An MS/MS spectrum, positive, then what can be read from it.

{"id": "S1", "precursor_mz": 291.1206, "charge_state": "1+", "mz": [85.0650,93.0701,95.0493,95.0854,105.0706,107.0859,109.0653,119.0858,123.0802,133.1012,135.0811,145.1013,151.0757,153.0913,157.1013,159.1166,161.0969,171.1178,173.0966,185.1327,213.1282,215.1437,231.1389,245.1550,259.1200,273.1490,273.1846,291.1210], "intensity": [58,56,51,62,52,55,107,74,59,54,76,84,59,49,62,56,51,74,71,63,55,56,55,74,55,152,115,999], "assignment": ["C5H9O+","C7H9+","C6H7O+","C7H11+","C8H9+","C8H11+","C7H9O+","C9H11+","C8H11O+","C10H13+","C9H11O+","C11H13+","C9H11O2+","C9H13O2+","C12H13+","C12H15+","C11H13O+","C13H15+","C12H13O+","","","","","","","","","precursor"]}
Assignment: Best ion formula, uncertain: C14H20NaO5+. Estimated probability 0.61. RT = 6.7 min

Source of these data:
Source given for the study: environmental samples
Mass spectrometer: Q Exactive
Study design: Environmental dissolved organic matter (DOM) samples were collected from coral reefs in Mo'orea, Polynesia in 2021, apparently in a diel sampling design.
Setting: coral reef
Material: reef water dissolved organic matter
Title: Moorea2021 Diel PearlJam Recharge
